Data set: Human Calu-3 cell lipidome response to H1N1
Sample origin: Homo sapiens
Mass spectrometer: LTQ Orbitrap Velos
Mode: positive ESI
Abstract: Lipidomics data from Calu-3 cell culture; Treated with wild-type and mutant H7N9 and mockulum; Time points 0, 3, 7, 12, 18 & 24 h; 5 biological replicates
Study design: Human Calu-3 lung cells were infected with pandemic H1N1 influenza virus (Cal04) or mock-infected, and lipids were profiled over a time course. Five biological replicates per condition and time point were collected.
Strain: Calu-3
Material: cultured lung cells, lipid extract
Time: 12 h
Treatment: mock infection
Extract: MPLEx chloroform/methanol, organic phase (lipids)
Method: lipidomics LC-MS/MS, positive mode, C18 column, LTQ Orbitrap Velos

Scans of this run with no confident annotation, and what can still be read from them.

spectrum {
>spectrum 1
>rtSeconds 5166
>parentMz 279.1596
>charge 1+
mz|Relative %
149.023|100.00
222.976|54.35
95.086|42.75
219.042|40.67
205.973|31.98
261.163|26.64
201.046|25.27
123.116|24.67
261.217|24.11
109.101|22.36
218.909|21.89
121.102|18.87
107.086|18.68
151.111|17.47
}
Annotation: Ion C16H23O4+, likely [M+H]+ of C16H22O4; structure open.

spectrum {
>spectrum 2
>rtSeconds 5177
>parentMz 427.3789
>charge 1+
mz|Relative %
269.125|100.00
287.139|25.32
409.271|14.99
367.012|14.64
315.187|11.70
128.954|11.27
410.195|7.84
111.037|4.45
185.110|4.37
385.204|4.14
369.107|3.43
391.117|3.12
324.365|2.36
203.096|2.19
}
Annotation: The ion is C26H51O4+. A better scan would help confirm this. Much of the strong signal is not assigned to this ion.

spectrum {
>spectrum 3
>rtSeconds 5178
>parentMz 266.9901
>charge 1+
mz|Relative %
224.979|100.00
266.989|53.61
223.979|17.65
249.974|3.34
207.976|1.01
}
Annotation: Likely inorganic or metal-containing ion.

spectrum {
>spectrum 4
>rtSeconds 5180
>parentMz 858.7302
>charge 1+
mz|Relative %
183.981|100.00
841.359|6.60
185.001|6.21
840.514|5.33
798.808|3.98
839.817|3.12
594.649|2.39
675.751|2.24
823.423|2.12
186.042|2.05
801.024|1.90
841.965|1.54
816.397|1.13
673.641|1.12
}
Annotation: Ion formula probably C50H101NO7P+. This ion alone may not settle the call. Much of the strong signal is not assigned to this ion.

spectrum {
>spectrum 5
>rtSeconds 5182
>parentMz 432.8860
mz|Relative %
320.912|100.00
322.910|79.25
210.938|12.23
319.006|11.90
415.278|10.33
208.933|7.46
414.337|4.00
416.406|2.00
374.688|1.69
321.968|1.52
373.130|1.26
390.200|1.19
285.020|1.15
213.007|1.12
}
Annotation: Likely inorganic or metal-containing ion.

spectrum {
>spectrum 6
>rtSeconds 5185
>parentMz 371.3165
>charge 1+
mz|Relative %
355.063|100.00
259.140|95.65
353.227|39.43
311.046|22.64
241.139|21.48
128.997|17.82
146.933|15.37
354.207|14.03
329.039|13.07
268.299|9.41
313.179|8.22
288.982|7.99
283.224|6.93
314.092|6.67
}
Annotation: The ion is C22H43O4+. A better scan would help confirm this. Much of the strong signal is not assigned to this ion.

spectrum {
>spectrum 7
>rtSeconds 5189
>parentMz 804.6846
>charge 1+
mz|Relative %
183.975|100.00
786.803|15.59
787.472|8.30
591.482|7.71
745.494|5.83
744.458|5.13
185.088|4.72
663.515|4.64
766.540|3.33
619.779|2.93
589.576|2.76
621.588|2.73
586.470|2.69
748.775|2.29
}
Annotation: Ion formula probably C46H95NO7P+. A better scan would help confirm this.

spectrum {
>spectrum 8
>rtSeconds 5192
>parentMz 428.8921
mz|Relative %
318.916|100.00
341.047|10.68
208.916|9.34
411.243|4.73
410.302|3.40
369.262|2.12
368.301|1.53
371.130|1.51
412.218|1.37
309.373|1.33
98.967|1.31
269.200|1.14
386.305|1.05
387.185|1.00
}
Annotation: [M+H]+ of C9H15Cl6O4P, probably Tris(1,3-dichloro-2-propyl) phosphate, O=P(OC(CCl)CCl)(OC(CCl)CCl)OC(CCl)CCl. Class: Organic phosphoric acids and derivatives. A better scan would help confirm this.
Structure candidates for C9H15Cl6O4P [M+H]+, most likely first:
- 75% Tris(1,3-dichloro-2-propyl) phosphate, O=P(OC(CCl)CCl)(OC(CCl)CCl)OC(CCl)CCl
- 25% something else
